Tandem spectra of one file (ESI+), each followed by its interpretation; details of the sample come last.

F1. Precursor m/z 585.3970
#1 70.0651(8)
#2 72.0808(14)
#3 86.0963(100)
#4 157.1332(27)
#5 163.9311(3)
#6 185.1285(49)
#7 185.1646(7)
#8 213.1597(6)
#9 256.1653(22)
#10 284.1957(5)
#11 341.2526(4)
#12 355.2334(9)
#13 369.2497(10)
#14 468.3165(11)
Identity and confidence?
Ion C28H53N6O7+, likely [M+H]+ of C28H52N6O7; structure open. Class: Carboxylic acids and derivatives. This scan alone may not settle the call. (p = 0.87). RT 273 s.
Peak formulas, by exact mass: 70.0651: C4H8N+ | 72.0808: C4H10N+ | 86.0963: C5H12N+ | 157.1332: C8H17N2O+ | 185.1285: C9H17N2O2+ | 185.1646: C10H21N2O+ | 213.1597: C11H21N2O2+ | 256.1653: C12H22N3O3+ | 284.1957: C14H26N3O3+ | 355.2334: C17H31N4O4+ | 369.2497: C18H33N4O4+ | 468.3165: C23H42N5O5+

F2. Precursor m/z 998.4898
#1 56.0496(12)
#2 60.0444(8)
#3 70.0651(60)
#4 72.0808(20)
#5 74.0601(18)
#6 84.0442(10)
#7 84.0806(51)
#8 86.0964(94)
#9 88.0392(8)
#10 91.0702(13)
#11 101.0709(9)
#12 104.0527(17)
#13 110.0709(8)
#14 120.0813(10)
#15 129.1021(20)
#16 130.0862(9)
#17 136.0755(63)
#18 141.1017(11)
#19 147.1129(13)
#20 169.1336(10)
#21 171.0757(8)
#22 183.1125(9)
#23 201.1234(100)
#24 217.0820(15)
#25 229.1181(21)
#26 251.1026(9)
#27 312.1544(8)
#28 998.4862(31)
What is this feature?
Ion C44H72N9O15S+, likely [M+H]+ of C44H71N9O15S; structure open. (p = 0.81). RT 260 s.
Peak formulas, by exact mass: 56.0496: C3H6N+ | 60.0444: C2H6NO+ | 70.0651: C4H8N+ | 72.0808: C4H10N+ | 74.0601: C3H8NO+ | 84.0442: C4H6NO+ | 84.0806: C5H10N+ | 86.0964: C5H12N+ | 88.0392: C3H6NO2+ | 101.0709: C4H9N2O+ | 104.0527: C4H10NS+ | 110.0709: C5H8N3+ | 120.0813: C8H10N+ | 129.1021: C6H13N2O+ | 130.0862: C6H12NO2+ | 136.0755: C8H10NO+ | 141.1017: C7H13N2O+ | 147.1129: C6H15N2O2+ | 169.1336: C9H17N2O+ | 171.0757: C7H11N2O3+ | 201.1234: C9H17N2O3+ | 312.1544: C14H22N3O5+ | 998.4862: C44H72N9O15S+ precursor
Chance of each structure for C44H71N9O15S [M+H]+: CSCCC(NC(=O)C(CC(C)C)NC(=O)C(Cc1ccc(O)cc1)NC(=O)C(CC(=O)O)NC(=O)C(NC(=O)C(CC(C)C)NC(=O)C(N)CC(=O)O)C(C)O)C(=O)NC(CCCCN)C(=O)O (in silico): 0.10 | something else: 0.90

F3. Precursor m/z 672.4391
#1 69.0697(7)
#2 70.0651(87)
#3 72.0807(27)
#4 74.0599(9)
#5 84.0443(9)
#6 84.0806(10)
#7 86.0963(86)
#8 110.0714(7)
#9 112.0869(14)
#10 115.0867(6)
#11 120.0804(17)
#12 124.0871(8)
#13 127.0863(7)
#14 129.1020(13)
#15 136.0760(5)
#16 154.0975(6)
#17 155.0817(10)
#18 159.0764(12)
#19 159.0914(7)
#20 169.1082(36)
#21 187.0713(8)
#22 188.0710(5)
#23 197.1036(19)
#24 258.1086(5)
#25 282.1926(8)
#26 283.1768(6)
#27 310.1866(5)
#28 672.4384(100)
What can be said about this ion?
Ion C30H58N9O8+, likely [M+H]+ of C30H57N9O8; structure open. This scan alone may not settle the call. (p = 0.79). RT 260 s.
Peak formulas, by exact mass: 69.0697: C5H9+ | 70.0651: C4H8N+ | 72.0807: C4H10N+ | 74.0599: C3H8NO+ | 84.0443: C4H6NO+ | 84.0806: C5H10N+ | 86.0963: C5H12N+ | 110.0714: C5H8N3+ | 112.0869: C5H10N3+ | 115.0867: C5H11N2O+ | 120.0804: C8H10N+ | 124.0871: C6H10N3+ | 127.0863: C6H11N2O+ | 129.1020: C6H13N2O+ | 136.0760: C8H10NO+ | 154.0975: C7H12N3O+ | 155.0817: C7H11N2O2+ | 159.0764: C6H11N2O3+ | 159.0914: C10H11N2+ | 169.1082: C7H13N4O+ | 187.0713: C7H11N2O4+ | 188.0710: C11H10NO2+ | 197.1036: C8H13N4O2+ | 282.1926: C13H24N5O2+ | 283.1768: C13H23N4O3+ | 672.4384: C30H58N9O8+ precursor

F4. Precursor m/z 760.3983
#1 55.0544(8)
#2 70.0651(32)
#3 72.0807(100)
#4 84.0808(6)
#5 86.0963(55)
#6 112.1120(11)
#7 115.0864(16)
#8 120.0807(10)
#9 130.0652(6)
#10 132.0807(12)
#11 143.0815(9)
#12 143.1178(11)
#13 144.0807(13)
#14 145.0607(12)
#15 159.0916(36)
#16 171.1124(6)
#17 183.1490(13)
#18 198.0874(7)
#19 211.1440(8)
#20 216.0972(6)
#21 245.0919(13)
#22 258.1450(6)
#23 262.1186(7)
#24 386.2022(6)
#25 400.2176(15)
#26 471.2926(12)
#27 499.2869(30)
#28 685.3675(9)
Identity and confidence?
Ion C35H54N9O10+, likely [M+H]+ of C35H53N9O10; structure open. (p = 0.75). RT 261 s.
Peak formulas, by exact mass: 55.0544: C4H7+ | 70.0651: C4H8N+ | 72.0807: C4H10N+ | 84.0808: C5H10N+ | 86.0963: C5H12N+ | 112.1120: C7H14N+ | 115.0864: C5H11N2O+ | 120.0807: C8H10N+ | 130.0652: C9H8N+ | 132.0807: C9H10N+ | 143.0815: C6H11N2O2+ | 143.1178: C7H15N2O+ | 144.0807: C10H10N+ | 145.0607: C5H9N2O3+ | 159.0916: C10H11N2+ | 171.1124: C8H15N2O2+ | 183.1490: C10H19N2O+ | 198.0874: C8H12N3O3+ | 211.1440: C11H19N2O2+ | 216.0972: C8H14N3O4+ | 245.0919: C13H13N2O3+ | 262.1186: C13H16N3O3+ | 499.2869: C22H39N6O7+ | 685.3675: C33H49N8O8+ (C2H5NO2 lost)

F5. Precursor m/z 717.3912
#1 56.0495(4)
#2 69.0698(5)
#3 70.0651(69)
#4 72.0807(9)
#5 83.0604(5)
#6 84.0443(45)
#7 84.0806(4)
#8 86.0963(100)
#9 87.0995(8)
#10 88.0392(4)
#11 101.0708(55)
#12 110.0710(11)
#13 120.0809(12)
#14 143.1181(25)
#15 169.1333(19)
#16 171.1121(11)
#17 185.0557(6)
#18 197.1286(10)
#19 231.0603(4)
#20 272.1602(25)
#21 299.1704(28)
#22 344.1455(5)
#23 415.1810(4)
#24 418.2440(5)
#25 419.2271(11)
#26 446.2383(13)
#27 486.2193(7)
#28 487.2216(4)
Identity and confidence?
Ion C34H53N8O9+, likely [M+H]+ of C34H52N8O9; structure open. (p = 0.71). RT 269 s.
Peak formulas, by exact mass: 69.0698: C5H9+ | 70.0651: C4H8N+ | 72.0807: C4H10N+ | 83.0604: C4H7N2+ | 84.0443: C4H6NO+ | 84.0806: C5H10N+ | 86.0963: C5H12N+ | 88.0392: C3H6NO2+ | 101.0708: C4H9N2O+ | 110.0710: C5H8N3+ | 120.0809: C8H10N+ | 143.1181: C7H15N2O+ | 169.1333: C9H17N2O+ | 171.1121: C8H15N2O2+ | 185.0557: C7H9N2O4+ | 197.1286: C10H17N2O2+ | 231.0603: C8H11N2O6+ | 272.1602: C12H22N3O4+ | 415.1810: C17H27N4O8+ | 486.2193: C20H32N5O9+

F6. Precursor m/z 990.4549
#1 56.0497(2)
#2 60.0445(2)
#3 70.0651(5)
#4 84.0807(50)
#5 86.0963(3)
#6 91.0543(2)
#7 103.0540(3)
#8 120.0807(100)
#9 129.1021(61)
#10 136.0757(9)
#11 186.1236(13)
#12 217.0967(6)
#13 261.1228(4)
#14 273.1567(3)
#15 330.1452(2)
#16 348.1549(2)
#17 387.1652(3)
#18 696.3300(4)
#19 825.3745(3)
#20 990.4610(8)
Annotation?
Fragments with one fitting formula: 136.0757 C8H10NO+, 129.1021 C6H13N2O+, 120.0807 C8H10N+, 84.0807 C5H10N+, 70.0651 C4H8N+. RT 268 s.

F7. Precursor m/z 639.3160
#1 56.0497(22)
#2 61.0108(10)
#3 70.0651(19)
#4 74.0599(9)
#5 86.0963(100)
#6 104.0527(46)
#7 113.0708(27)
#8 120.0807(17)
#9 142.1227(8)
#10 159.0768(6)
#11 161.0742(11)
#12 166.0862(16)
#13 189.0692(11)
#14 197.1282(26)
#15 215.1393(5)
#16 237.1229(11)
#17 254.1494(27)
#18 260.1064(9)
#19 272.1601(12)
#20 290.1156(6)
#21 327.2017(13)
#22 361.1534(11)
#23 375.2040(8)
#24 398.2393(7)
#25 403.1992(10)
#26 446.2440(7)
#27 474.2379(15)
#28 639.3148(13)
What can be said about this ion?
Ion C29H47N6O8S+, likely [M+H]+ of C29H46N6O8S; structure open. (p = 0.76). RT 264 s.
Peak formulas, by exact mass: 56.0497: C3H6N+ | 61.0108: C2H5S+ | 70.0651: C4H8N+ | 74.0599: C3H8NO+ | 86.0963: C5H12N+ | 104.0527: C4H10NS+ | 113.0708: C5H9N2O+ | 120.0807: C8H10N+ | 142.1227: C8H16NO+ | 159.0768: C6H11N2O3+ | 161.0742: C6H13N2OS+ | 166.0862: C9H12NO2+ | 197.1282: C10H17N2O2+ | 215.1393: C10H19N2O3+ | 237.1229: C12H17N2O3+ | 254.1494: C12H20N3O3+ | 272.1601: C12H22N3O4+ | 361.1534: C14H25N4O5S+ | 398.2393: C18H32N5O5+ | 403.1992: C17H31N4O5S+ | 639.3148: C29H47N6O8S+ precursor

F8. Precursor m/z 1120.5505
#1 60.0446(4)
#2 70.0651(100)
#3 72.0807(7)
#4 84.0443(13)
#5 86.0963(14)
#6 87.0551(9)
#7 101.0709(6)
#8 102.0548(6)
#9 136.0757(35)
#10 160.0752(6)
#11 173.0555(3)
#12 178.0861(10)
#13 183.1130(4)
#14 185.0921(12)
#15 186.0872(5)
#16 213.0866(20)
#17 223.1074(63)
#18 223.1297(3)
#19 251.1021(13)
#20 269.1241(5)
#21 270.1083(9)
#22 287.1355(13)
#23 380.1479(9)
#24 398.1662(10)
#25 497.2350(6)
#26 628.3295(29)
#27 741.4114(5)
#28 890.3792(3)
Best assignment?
Fragments with one fitting formula: 136.0757 C8H10NO+, 102.0548 C4H8NO2+, 101.0709 C4H9N2O+, 87.0551 C3H7N2O+, 86.0963 C5H12N+, 84.0443 C4H6NO+, 72.0807 C4H10N+, 70.0651 C4H8N+. RT 264 s.

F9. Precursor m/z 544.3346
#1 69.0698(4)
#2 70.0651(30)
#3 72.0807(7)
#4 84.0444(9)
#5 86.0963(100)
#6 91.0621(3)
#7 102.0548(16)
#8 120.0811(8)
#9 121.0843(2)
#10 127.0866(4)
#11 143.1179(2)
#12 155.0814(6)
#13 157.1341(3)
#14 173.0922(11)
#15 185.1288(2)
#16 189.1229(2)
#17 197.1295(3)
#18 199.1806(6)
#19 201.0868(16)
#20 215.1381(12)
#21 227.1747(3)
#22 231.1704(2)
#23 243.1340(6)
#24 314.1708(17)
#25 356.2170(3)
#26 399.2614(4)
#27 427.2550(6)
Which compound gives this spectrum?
Ion C25H46N5O8+, likely [M+H]+ of C25H45N5O8; structure open. (p = 0.86). RT 262 s.
Peak formulas, by exact mass: 70.0651: C4H8N+ | 72.0807: C4H10N+ | 84.0444: C4H6NO+ | 86.0963: C5H12N+ | 102.0548: C4H8NO2+ | 120.0811: C8H10N+ | 155.0814: C7H11N2O2+ | 173.0922: C7H13N2O3+ | 199.1806: C11H23N2O+ | 201.0868: C8H13N2O4+ | 215.1381: C10H19N2O3+ | 243.1340: C11H19N2O4+ | 314.1708: C14H24N3O5+ | 427.2550: C20H35N4O6+

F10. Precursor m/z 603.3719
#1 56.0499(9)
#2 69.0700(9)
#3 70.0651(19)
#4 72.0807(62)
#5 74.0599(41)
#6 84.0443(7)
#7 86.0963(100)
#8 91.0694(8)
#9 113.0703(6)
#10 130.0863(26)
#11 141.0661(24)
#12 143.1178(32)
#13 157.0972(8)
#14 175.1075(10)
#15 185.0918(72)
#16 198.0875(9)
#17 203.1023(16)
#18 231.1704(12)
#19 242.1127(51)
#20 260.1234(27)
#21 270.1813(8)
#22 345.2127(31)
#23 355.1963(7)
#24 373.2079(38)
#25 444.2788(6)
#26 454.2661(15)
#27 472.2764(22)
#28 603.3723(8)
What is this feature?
Best ion formula, uncertain: C27H51N6O9+. (p = 0.62). RT 264 s.
Peak formulas, by exact mass: 56.0499: C3H6N+ | 69.0700: C5H9+ | 70.0651: C4H8N+ | 72.0807: C4H10N+ | 74.0599: C3H8NO+ | 84.0443: C4H6NO+ | 86.0963: C5H12N+ | 113.0703: C5H9N2O+ | 130.0863: C6H12NO2+ | 141.0661: C6H9N2O2+ | 143.1178: C7H15N2O+ | 157.0972: C7H13N2O2+ | 175.1075: C7H15N2O3+ | 185.0918: C8H13N2O3+ | 198.0875: C8H12N3O3+ | 203.1023: C8H15N2O4+ | 231.1704: C11H23N2O3+ | 242.1127: C10H16N3O4+ | 260.1234: C10H18N3O5+ | 270.1813: C13H24N3O3+ | 345.2127: C15H29N4O5+ | 373.2079: C16H29N4O6+ | 454.2661: C21H36N5O6+ | 472.2764: C21H38N5O7+ | 603.3723: C27H51N6O9+ precursor

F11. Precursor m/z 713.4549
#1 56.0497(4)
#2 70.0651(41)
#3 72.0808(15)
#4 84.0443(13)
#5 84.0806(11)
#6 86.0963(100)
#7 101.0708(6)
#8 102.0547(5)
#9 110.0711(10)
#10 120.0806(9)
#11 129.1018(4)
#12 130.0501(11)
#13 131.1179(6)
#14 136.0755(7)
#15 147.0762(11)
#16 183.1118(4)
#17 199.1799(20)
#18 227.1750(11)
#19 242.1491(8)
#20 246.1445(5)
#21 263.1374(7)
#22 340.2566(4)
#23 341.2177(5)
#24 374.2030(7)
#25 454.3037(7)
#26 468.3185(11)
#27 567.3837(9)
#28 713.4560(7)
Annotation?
Best ion formula, uncertain: C33H61N8O9+. (p = 0.69). RT 263 s.
Peak formulas, by exact mass: 56.0497: C3H6N+ | 70.0651: C4H8N+ | 72.0808: C4H10N+ | 84.0443: C4H6NO+ | 84.0806: C5H10N+ | 86.0963: C5H12N+ | 101.0708: C4H9N2O+ | 102.0547: C4H8NO2+ | 110.0711: C5H8N3+ | 120.0806: C8H10N+ | 129.1018: C6H13N2O+ | 130.0501: C5H8NO3+ | 131.1179: C6H15N2O+ | 136.0755: C8H10NO+ | 147.0762: C5H11N2O3+ | 183.1118: C9H15N2O2+ | 199.1799: C11H23N2O+ | 227.1750: C12H23N2O2+ | 242.1491: C11H20N3O3+ | 246.1445: C10H20N3O4+ | 374.2030: C15H28N5O6+ | 468.3185: C23H42N5O5+ | 713.4560: C33H61N8O9+ precursor

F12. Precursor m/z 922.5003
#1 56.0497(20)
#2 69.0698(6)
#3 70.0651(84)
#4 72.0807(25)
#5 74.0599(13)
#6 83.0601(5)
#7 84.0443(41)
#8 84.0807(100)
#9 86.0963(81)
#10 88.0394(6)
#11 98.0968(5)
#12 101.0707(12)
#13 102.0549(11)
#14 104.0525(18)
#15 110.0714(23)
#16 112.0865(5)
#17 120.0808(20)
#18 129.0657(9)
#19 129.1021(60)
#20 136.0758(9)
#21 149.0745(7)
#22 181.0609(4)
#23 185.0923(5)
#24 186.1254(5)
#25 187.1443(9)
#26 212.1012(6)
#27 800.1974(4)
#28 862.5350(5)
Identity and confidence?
Fragments with one fitting formula: 136.0758 C8H10NO+, 129.1021 C6H13N2O+, 129.0657 C5H9N2O2+, 120.0808 C8H10N+, 110.0714 C5H8N3+, 102.0549 C4H8NO2+, 101.0707 C4H9N2O+, 98.0968 C6H12N+, 88.0394 C3H6NO2+, 86.0963 C5H12N+, 84.0807 C5H10N+, 84.0443 C4H6NO+, 83.0601 C4H7N2+, 74.0599 C3H8NO+, 72.0807 C4H10N+, 70.0651 C4H8N+, 69.0698 C5H9+, 56.0497 C3H6N+. RT 274 s.

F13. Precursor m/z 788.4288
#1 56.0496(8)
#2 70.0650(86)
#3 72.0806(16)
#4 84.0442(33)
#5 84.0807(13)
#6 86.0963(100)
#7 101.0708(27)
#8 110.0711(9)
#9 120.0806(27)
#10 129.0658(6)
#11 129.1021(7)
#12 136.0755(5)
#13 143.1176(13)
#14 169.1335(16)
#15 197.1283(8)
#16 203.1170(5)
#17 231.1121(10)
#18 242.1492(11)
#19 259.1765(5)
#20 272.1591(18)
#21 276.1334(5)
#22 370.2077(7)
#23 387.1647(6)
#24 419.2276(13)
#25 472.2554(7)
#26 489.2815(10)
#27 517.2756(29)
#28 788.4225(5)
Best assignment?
Ion C37H58N9O10+, likely [M+H]+ of C37H57N9O10; structure open. Class: Polypeptides. (p = 0.80). RT 271 s.
Peak formulas, by exact mass: 56.0496: C3H6N+ | 70.0650: C4H8N+ | 72.0806: C4H10N+ | 84.0442: C4H6NO+ | 84.0807: C5H10N+ | 86.0963: C5H12N+ | 101.0708: C4H9N2O+ | 110.0711: C5H8N3+ | 120.0806: C8H10N+ | 129.0658: C5H9N2O2+ | 129.1021: C6H13N2O+ | 136.0755: C8H10NO+ | 143.1176: C7H15N2O+ | 169.1335: C9H17N2O+ | 197.1283: C10H17N2O2+ | 203.1170: C12H15N2O+ | 231.1121: C13H15N2O2+ | 242.1492: C11H20N3O3+ | 259.1765: C11H23N4O3+ | 276.1334: C14H18N3O3+ | 788.4225: C37H58N9O10+ precursor

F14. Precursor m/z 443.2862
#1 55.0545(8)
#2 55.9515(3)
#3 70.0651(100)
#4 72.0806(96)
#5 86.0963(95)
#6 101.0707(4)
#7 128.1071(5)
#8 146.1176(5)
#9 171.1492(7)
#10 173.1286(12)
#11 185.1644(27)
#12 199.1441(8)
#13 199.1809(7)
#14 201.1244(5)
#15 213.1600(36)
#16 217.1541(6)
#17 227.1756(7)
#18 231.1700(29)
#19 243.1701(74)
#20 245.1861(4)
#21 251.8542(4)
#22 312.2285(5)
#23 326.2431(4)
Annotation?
Ion C21H39N4O6+, likely [M+H]+ of C21H38N4O6; structure open. Class: Polypeptides. (p = 0.89). RT 271 s.
Peak formulas, by exact mass: 55.0545: C4H7+ | 70.0651: C4H8N+ | 72.0806: C4H10N+ | 86.0963: C5H12N+ | 128.1071: C7H14NO+ | 146.1176: C7H16NO2+ | 171.1492: C9H19N2O+ | 173.1286: C8H17N2O2+ | 185.1644: C10H21N2O+ | 199.1441: C10H19N2O2+ | 199.1809: C11H23N2O+ | 213.1600: C11H21N2O2+ | 217.1541: C10H21N2O3+ | 227.1756: C12H23N2O2+ | 231.1700: C11H23N2O3+ | 243.1701: C12H23N2O3+ | 312.2285: C16H30N3O3+ | 326.2431: C17H32N3O3+

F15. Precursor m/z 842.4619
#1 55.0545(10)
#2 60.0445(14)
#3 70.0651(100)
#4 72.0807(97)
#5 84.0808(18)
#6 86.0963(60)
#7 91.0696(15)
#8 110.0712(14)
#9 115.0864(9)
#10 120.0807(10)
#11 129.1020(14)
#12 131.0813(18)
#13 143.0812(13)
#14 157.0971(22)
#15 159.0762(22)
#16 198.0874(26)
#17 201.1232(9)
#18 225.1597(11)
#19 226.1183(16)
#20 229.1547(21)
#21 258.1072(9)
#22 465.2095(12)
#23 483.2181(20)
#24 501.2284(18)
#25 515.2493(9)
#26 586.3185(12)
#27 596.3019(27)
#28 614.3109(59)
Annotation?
Best ion formula, uncertain: C37H64N9O13+. (p = 0.56). RT 262 s.
Peak formulas, by exact mass: 55.0545: C4H7+ | 60.0445: C2H6NO+ | 70.0651: C4H8N+ | 72.0807: C4H10N+ | 84.0808: C5H10N+ | 86.0963: C5H12N+ | 110.0712: C5H8N3+ | 115.0864: C5H11N2O+ | 120.0807: C8H10N+ | 129.1020: C6H13N2O+ | 131.0813: C5H11N2O2+ | 143.0812: C6H11N2O2+ | 157.0971: C7H13N2O2+ | 159.0762: C6H11N2O3+ | 198.0874: C8H12N3O3+ | 201.1232: C9H17N2O3+ | 225.1597: C12H21N2O2+ | 226.1183: C10H16N3O3+ | 229.1547: C11H21N2O3+ | 258.1072: C10H16N3O5+ | 614.3109: C21H44N9O12+

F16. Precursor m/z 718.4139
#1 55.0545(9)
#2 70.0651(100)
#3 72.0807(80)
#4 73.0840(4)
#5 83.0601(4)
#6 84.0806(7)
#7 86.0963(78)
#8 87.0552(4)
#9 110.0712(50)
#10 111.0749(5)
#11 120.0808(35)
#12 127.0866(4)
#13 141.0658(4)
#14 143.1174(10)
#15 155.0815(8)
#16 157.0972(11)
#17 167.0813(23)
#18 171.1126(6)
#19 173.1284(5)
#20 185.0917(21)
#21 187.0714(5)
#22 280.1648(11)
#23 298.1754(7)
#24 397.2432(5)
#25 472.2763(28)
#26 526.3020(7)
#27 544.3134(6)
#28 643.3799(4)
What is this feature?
Ion C35H56N7O9+, likely [M+H]+ of C35H55N7O9; structure open. (p = 0.70). RT 272 s.
Peak formulas, by exact mass: 55.0545: C4H7+ | 70.0651: C4H8N+ | 72.0807: C4H10N+ | 83.0601: C4H7N2+ | 84.0806: C5H10N+ | 86.0963: C5H12N+ | 87.0552: C3H7N2O+ | 110.0712: C5H8N3+ | 120.0808: C8H10N+ | 127.0866: C6H11N2O+ | 143.1174: C7H15N2O+ | 155.0815: C7H11N2O2+ | 157.0972: C7H13N2O2+ | 167.0813: C8H11N2O2+ | 171.1126: C8H15N2O2+ | 173.1284: C8H17N2O2+ | 185.0917: C8H13N2O3+ | 187.0714: C7H11N2O4+ | 280.1648: C14H22N3O3+ | 298.1754: C14H24N3O4+ | 472.2763: C21H38N5O7+ | 544.3134: C28H42N5O6+ | 643.3799: C33H51N6O7+ (C2H5NO2 lost)

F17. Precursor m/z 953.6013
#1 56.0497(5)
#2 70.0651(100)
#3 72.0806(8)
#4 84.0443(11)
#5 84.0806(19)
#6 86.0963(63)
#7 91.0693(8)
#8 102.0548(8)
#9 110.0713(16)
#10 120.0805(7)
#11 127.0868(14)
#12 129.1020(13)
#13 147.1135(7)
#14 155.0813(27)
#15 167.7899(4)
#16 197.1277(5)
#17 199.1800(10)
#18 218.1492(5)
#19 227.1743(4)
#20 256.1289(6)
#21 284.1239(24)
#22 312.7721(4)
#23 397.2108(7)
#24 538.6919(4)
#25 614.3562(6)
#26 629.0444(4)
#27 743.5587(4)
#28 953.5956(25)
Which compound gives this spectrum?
Ion C45H81N10O12+, likely [M+H]+ of C45H80N10O12; structure open. (p = 0.86). RT 260 s.
Peak formulas, by exact mass: 56.0497: C3H6N+ | 70.0651: C4H8N+ | 72.0806: C4H10N+ | 84.0443: C4H6NO+ | 84.0806: C5H10N+ | 86.0963: C5H12N+ | 102.0548: C4H8NO2+ | 110.0713: C5H8N3+ | 120.0805: C8H10N+ | 127.0868: C6H11N2O+ | 129.1020: C6H13N2O+ | 147.1135: C6H15N2O2+ | 155.0813: C7H11N2O2+ | 197.1277: C10H17N2O2+ | 199.1800: C11H23N2O+ | 218.1492: C9H20N3O3+ | 256.1289: C11H18N3O4+ | 284.1239: C12H18N3O5+ | 397.2108: C23H29N2O4+ | 953.5956: C45H81N10O12+ precursor

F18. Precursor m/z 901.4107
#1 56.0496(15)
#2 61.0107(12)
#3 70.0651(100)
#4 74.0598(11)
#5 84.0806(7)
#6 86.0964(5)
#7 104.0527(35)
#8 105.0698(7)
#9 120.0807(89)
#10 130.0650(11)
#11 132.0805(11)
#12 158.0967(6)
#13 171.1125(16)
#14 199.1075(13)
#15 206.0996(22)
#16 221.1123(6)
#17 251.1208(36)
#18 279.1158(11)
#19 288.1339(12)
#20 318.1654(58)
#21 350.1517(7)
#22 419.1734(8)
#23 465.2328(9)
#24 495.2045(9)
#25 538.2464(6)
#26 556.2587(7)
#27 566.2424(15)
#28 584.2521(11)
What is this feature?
Best ion formula, uncertain: C42H61N8O12S+. (p = 0.69). RT 264 s.
Peak formulas, by exact mass: 56.0496: C3H6N+ | 61.0107: C2H5S+ | 70.0651: C4H8N+ | 74.0598: C3H8NO+ | 84.0806: C5H10N+ | 86.0964: C5H12N+ | 104.0527: C4H10NS+ | 105.0698: C8H9+ | 120.0807: C8H10N+ | 130.0650: C9H8N+ | 132.0805: C9H10N+ | 158.0967: C11H12N+ | 171.1125: C8H15N2O2+ | 221.1123: C8H17N2O5+ | 318.1654: C13H24N3O6+
Chance of each structure for C42H60N8O12S [M+H]+: CSCCC(N)C(=O)NC(Cc1ccccc1)C(=O)NC(C)C(=O)NC(CO)C(=O)NC(Cc1ccccc1)C(=O)N1CCCC1C(=O)NC(C(=O)NC(C(=O)O)C(C)O)C(C)O (in silico): 0.12 | something else: 0.88

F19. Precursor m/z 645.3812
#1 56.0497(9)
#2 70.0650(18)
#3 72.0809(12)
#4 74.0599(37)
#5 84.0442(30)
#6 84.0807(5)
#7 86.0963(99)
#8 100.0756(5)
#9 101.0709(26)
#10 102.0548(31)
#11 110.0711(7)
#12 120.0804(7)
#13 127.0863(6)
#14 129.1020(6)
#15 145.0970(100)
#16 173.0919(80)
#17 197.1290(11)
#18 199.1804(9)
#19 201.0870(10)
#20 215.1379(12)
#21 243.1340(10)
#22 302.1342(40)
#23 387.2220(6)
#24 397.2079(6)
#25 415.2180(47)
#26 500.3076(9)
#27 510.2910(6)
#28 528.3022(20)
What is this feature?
Ion C29H53N6O10+, likely [M+H]+ of C29H52N6O10; structure open. (p = 0.73). RT 263 s.
Peak formulas, by exact mass: 56.0497: C3H6N+ | 70.0650: C4H8N+ | 72.0809: C4H10N+ | 74.0599: C3H8NO+ | 84.0442: C4H6NO+ | 84.0807: C5H10N+ | 86.0963: C5H12N+ | 100.0756: C5H10NO+ | 101.0709: C4H9N2O+ | 102.0548: C4H8NO2+ | 110.0711: C5H8N3+ | 120.0804: C8H10N+ | 127.0863: C6H11N2O+ | 129.1020: C6H13N2O+ | 145.0970: C6H13N2O2+ | 173.0919: C7H13N2O3+ | 197.1290: C10H17N2O2+ | 199.1804: C11H23N2O+ | 201.0870: C8H13N2O4+ | 215.1379: C10H19N2O3+ | 302.1342: C12H20N3O6+ | 415.2180: C18H31N4O7+ | 500.3076: C23H42N5O7+ | 510.2910: C24H40N5O7+ | 528.3022: C24H42N5O8+
Chance of each structure for C29H52N6O10 [M+H]+: CCC(C)C(N)C(=O)NC(CCC(=O)O)C(=O)NC(C(=O)NC(C)C(=O)NC(C(=O)NC(C(=O)O)C(C)C)C(C)CC)C(C)O (in silico): 0.11 | CCC(C)C(NC(=O)C(CC(C)C)NC(=O)C(NC(=O)C(C)N)C(C)O)C(=O)NC(CC(=O)O)C(=O)NC(CC(C)C)C(=O)O: 0.08 | something else: 0.81

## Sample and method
Species: Mus musculus
Mass spectrometer: Q Exactive
Run details: material: ileum; extract: 70% methanol
Project: BAAT knockout mouse metabolome
Repository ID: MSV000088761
